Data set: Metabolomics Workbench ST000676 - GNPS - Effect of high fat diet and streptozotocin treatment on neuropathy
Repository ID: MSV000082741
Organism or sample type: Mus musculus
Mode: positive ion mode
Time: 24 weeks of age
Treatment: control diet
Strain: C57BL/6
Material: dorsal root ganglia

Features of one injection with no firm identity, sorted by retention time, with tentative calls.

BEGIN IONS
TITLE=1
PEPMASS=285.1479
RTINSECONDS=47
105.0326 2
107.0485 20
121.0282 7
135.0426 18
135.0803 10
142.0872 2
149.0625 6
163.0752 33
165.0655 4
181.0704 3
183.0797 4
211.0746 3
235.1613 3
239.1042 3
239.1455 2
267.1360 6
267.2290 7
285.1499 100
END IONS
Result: Best ion formula, uncertain: C18H21O3+. This scan alone may not settle the call. Estimated probability 0.72.
Peak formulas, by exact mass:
- m/z 285.1499 C18H21O3+ (precursor)
- m/z 211.0746 C14H11O2+ loss of C4H10O
- m/z 183.0797 C13H11O+
- m/z 163.0752 C10H11O2+
- m/z 135.0803 C9H11O+
- m/z 121.0282 C7H5O2+
- m/z 107.0485 C7H7O+
- m/z 105.0326 C7H5O+

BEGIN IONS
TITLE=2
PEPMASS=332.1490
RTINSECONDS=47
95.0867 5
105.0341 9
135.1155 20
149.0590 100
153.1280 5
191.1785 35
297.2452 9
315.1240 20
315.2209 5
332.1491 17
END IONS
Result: Precursor loses NH3 to 315.1240. By mass alone: 153.1280 C10H17O+. No formula scored well. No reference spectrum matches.

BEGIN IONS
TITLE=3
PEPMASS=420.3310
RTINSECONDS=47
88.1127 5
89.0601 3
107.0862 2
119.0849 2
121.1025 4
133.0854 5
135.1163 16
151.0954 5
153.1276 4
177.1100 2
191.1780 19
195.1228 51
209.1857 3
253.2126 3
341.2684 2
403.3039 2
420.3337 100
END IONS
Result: Likely formula C22H42O6 ([M+NH4]+, ion C22H46NO6+). Estimated probability 0.82.
Peak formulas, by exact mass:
- m/z 420.3337 C22H46NO6+ (precursor)
- m/z 403.3039 C22H43O6+ loss of NH3
- m/z 341.2684 C20H37O4+ loss of C2H9NO2
- m/z 195.1228 C8H19O5+
- m/z 153.1276 C10H17O+
- m/z 135.1163 C10H15+
- m/z 119.0849 C9H11+
- m/z 107.0862 C8H11+

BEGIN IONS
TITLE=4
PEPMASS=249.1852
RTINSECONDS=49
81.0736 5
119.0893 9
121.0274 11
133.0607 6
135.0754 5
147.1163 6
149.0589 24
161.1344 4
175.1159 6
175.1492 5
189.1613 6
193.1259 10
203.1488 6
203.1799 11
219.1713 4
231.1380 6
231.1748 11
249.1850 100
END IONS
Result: Ion formula C16H25O2+; adduct and structure open.

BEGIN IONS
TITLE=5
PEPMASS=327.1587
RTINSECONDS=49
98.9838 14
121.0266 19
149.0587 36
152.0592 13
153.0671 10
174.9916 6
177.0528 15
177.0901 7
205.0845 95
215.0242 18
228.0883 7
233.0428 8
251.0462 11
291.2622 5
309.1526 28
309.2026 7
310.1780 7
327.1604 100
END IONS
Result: Ion formula C20H23O4+; adduct and structure open. This scan alone may not settle the call.

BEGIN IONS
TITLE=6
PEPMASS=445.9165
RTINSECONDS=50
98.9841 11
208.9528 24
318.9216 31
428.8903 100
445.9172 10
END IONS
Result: Likely Tris(1,3-dichloro-2-propyl) phosphate, O=P(OC(CCl)CCl)(OC(CCl)CCl)OC(CCl)CCl (C9H15Cl6O4P, [M+NH4]+). Estimated probability 0.74.
Possible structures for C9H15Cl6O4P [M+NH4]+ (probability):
- Tris(1,3-dichloro-2-propyl) phosphate, O=P(OC(CCl)CCl)(OC(CCl)CCl)OC(CCl)CCl (74%)
- tris(2,3-dichloropropyl) phosphate, O=P(OCC(Cl)CCl)(OCC(Cl)CCl)OCC(Cl)CCl (7%)
- not listed (19%)
Peak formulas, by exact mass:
- m/z 445.9172 C9H19Cl6NO4P+ (precursor)
- m/z 428.8903 C9H16Cl6O4P+ loss of NH3
- m/z 208.9528 C3H8Cl2O4P+

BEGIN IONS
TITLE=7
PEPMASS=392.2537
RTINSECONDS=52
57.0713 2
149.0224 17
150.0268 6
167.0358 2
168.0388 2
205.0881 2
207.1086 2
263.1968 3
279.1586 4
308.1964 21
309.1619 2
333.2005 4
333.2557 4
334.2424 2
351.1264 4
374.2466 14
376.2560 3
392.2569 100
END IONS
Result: Likely formula C21H33N3O4 ([M+H]+, ion C21H34N3O4+). This scan alone may not settle the call. Estimated probability 0.77.
Possible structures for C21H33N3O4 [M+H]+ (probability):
- CC(C)(C)C(=O)Nc1cc(NC(=O)C(C)(C)C)c(O)c(NC(=O)C(C)(C)C)c1 (in silico) (14%)
- not listed (86%)
Peak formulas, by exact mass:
- m/z 392.2569 C21H34N3O4+ (precursor)
- m/z 333.2557 C20H33N2O2+ loss of CHNO2
- m/z 308.1964 C16H26N3O3+ loss of C5H8O
- m/z 279.1586 C16H23O4+
- m/z 263.1968 C12H27N2O4+

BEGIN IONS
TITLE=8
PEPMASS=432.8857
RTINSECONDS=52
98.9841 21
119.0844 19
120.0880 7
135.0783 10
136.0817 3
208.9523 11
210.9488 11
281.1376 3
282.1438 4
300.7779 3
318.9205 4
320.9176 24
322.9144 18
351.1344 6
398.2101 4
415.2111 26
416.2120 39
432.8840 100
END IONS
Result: Likely inorganic or metal-containing ion. Estimated probability 0.80.

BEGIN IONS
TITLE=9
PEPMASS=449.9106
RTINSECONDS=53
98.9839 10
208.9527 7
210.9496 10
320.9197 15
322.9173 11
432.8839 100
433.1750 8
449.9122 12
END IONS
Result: Likely inorganic or metal-containing ion. Estimated probability 0.80.

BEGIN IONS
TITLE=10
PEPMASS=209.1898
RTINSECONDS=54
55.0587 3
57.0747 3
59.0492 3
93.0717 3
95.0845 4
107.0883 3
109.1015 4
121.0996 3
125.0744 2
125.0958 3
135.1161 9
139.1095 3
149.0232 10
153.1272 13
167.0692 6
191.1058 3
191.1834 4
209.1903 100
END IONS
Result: Ion formula C14H25O+; adduct and structure open. This scan alone may not settle the call.

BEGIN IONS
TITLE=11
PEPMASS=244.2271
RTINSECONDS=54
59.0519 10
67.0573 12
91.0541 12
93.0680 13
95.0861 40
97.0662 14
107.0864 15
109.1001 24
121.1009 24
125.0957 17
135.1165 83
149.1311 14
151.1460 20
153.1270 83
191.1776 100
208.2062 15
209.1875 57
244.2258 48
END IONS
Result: Best ion formula, uncertain: C14H30NO2+. This scan alone may not settle the call.

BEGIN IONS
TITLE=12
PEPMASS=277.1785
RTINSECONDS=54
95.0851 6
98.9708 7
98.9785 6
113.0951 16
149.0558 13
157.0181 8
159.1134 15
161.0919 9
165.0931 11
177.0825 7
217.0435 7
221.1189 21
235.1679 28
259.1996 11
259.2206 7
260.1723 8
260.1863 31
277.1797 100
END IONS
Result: Precursor loses C2H2O to 235.1679. By mass alone: 95.0851 C7H11+. No formula scored well. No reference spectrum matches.

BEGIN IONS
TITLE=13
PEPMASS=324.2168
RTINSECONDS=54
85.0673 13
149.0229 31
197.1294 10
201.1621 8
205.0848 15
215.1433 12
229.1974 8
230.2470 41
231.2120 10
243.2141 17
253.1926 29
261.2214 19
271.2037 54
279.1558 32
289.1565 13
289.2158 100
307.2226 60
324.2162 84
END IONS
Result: Best ion formula, uncertain: C18H30NO4+. This scan alone may not settle the call. Much of the strong signal is not assigned to this ion.

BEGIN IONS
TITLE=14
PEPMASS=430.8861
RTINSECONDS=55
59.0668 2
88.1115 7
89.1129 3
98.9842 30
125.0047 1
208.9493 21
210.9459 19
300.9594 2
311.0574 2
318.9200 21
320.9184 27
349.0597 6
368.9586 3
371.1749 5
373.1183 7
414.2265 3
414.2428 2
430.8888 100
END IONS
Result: Likely inorganic or metal-containing ion. Estimated probability 0.80.

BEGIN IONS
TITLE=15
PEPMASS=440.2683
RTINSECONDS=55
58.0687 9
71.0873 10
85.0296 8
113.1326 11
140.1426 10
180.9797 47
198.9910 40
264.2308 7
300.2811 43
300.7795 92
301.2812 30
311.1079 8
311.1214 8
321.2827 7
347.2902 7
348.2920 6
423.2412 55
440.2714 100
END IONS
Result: Ion formula C20H42NO7S+; adduct and structure open. Likely class: Fatty Acyls. Estimated probability 0.96.
Peak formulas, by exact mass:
- m/z 440.2714 C20H42NO7S+ (precursor)
- m/z 423.2412 C20H39O7S+ loss of NH3
- m/z 264.2308 C17H30NO+
- m/z 198.9910 C4H7O7S+
- m/z 180.9797 C4H5O6S+
- m/z 113.1326 C8H17+
